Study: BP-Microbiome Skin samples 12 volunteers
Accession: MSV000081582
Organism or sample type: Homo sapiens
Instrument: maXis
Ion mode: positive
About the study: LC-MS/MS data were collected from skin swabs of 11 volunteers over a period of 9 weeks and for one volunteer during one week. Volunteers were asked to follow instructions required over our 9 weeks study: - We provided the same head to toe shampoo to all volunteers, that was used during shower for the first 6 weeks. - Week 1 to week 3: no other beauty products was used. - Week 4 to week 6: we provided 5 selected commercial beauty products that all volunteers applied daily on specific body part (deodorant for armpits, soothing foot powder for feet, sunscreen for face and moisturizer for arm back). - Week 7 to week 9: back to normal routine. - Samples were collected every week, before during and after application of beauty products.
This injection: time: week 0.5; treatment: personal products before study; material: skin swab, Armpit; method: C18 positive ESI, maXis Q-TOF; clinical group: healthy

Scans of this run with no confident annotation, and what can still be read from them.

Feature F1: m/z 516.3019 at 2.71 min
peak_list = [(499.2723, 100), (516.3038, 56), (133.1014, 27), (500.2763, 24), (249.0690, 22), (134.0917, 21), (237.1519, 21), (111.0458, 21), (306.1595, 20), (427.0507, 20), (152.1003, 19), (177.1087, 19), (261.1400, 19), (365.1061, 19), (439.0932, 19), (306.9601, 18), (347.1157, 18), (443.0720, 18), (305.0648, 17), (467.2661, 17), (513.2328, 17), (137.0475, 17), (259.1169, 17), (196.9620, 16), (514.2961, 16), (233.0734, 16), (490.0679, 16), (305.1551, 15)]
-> Tentative composition C22H46NO12+. A better scan would help confirm this.

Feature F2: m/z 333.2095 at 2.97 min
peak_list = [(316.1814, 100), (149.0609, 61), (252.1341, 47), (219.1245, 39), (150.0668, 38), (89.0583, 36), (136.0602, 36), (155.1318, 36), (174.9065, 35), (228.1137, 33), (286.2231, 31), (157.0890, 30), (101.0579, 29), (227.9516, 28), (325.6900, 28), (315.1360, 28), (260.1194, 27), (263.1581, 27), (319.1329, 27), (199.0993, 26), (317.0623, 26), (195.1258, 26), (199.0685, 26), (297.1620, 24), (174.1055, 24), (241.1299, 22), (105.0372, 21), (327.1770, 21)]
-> Precursor loses NH3 to 316.1814. Low-mass fragments fit 89.0583 C4H9O2+. Commonly read as 89.0583 (polyethylene glycol unit), though other structures fit.

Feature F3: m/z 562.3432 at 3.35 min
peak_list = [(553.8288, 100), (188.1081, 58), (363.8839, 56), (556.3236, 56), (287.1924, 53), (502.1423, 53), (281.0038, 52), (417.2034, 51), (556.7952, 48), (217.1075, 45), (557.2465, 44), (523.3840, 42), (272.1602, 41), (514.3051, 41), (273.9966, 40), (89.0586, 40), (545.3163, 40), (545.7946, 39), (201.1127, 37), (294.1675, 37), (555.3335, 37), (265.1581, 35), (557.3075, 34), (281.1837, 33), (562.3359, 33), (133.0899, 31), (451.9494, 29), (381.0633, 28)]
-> Precursor loses NH3 to 545.3163. Low-mass fragments fit 89.0586 C4H9O2+. Commonly read as 89.0586 (polyethylene glycol unit), though other structures fit.

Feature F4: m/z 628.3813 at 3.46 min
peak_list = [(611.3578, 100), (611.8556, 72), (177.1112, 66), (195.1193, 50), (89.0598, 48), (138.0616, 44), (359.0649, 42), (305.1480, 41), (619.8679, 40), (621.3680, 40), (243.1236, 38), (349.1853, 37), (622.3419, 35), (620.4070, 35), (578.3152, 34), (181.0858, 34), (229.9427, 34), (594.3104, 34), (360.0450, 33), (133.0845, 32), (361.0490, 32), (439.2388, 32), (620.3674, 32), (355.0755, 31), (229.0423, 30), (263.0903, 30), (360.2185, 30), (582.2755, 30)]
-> Precursor loses NH3 to 611.3578. Low-mass fragments fit 89.0598 C4H9O2+. Commonly read as 89.0598 (polyethylene glycol unit), though other structures fit.

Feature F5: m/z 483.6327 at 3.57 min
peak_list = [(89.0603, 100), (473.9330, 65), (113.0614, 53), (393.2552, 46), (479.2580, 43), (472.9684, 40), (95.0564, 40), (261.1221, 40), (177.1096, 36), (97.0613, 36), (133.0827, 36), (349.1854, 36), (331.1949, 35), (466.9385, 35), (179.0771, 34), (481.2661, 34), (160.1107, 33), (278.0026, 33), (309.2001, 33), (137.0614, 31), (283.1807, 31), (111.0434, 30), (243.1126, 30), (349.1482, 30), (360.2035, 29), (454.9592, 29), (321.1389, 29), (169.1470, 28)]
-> Low-mass fragments fit 89.0603 C4H9O2+. Commonly read as 89.0603 (polyethylene glycol unit), though other structures fit.

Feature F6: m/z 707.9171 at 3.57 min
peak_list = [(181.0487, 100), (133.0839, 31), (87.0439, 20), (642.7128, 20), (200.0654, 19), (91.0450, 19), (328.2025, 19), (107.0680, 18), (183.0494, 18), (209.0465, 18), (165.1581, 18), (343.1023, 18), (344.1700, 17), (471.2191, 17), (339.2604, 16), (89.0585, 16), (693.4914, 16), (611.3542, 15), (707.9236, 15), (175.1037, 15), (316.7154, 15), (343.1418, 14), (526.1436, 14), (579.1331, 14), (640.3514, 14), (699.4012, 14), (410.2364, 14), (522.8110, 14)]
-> Low-mass fragments fit 89.0585 C4H9O2+, 87.0439 C4H7O2+. Commonly read as 89.0585 (polyethylene glycol unit), though other structures fit.

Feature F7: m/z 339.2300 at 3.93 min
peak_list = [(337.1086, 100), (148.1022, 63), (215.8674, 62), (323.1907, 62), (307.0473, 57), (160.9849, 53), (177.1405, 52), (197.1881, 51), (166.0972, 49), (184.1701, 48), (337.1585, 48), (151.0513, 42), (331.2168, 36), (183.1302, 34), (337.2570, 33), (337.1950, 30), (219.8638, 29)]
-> Tentative composition C21H32NaO2+. This ion alone may not settle the call. Much of the strong signal is not assigned to this ion.

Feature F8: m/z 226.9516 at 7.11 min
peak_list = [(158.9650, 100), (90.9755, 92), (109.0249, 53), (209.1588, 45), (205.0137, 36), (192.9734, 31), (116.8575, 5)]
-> Reads as inorganic or metal-containing ion.
